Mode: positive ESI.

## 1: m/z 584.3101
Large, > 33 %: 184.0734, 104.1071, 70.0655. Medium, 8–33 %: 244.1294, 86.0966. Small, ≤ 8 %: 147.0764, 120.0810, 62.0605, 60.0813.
Small ions: 147.0764 C5H11N2O3+, 120.0810 C8H10N+, 104.1071 C5H14NO+, 86.0966 C5H12N+, 70.0655 C4H8N+. Possible markers: 104.1071 (choline), 70.0655 (proline immonium). Eluted at 6.5 min.

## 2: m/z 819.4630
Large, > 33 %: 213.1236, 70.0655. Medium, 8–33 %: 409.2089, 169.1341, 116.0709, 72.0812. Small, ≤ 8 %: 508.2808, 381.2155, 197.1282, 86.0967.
Small ions: 169.1341 C9H17N2O+, 116.0709 C5H10NO2+, 86.0967 C5H12N+, 72.0812 C4H10N+, 70.0655 C4H8N+. Possible markers: 70.0655 (proline immonium). Eluted at 6.5 min.

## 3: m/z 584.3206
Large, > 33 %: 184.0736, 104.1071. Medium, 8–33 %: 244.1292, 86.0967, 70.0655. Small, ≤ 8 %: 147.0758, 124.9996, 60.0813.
Small ions: 147.0758 C5H11N2O3+, 104.1071 C5H14NO+, 86.0967 C5H12N+, 70.0655 C4H8N+. Possible markers: 104.1071 (choline), 70.0655 (proline immonium). Eluted at 6.4 min.

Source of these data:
Organism: Bacteroides thetaiotaomicron
MS platform: Q Exactive
Preparation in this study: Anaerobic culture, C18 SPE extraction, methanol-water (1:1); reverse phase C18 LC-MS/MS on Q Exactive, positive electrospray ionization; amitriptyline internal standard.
Sample: extract: C18 SPE, methanol-water (1:1); time: 0 h; medium: PSB; method: C18 reverse phase, positive mode, Q Exactive; strain: VPI-5482; treatment: Beef extract
Study: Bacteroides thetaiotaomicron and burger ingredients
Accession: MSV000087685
